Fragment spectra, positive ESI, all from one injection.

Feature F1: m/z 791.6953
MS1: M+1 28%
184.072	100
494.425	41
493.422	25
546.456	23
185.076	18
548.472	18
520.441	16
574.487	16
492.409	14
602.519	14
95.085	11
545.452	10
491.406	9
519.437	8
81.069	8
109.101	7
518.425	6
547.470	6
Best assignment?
Low-mass fragments fit 109.101 C8H13+, 95.085 C7H11+, 81.069 C6H9+. Observed at 839 s. Collision energy 27.

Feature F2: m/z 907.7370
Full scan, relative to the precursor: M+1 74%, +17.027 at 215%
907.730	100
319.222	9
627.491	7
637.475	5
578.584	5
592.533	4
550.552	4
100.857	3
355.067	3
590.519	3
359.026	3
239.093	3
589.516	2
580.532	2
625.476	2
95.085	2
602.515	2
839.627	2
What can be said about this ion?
Ion formula C56H100NaO7+; adduct and structure open. This ion alone may not settle the call. Observed at 840 s. Collision energy 27.

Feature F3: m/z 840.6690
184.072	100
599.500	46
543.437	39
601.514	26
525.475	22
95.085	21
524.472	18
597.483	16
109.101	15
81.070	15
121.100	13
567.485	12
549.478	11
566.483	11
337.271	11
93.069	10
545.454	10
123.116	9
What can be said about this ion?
Low-mass fragments fit 123.116 C9H15+, 121.100 C9H13+, 109.101 C8H13+, 95.085 C7H11+, 93.069 C7H9+, 81.070 C6H9+. The spectrum may be mixed. Observed at 840 s. Collision energy 27.

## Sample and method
Organism or sample type: Helicoverpa armigera
Acquired on: Thermo Fusion Tribrid Orbitrap
Study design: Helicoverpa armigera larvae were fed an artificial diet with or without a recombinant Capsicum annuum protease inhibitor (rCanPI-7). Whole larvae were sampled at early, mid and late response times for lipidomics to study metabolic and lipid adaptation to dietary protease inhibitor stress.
Material: whole larvae
Method: positive mode
Time: early response (0.5-6 h)
Treatment: artificial diet (control)
Medium: artificial diet
Dataset: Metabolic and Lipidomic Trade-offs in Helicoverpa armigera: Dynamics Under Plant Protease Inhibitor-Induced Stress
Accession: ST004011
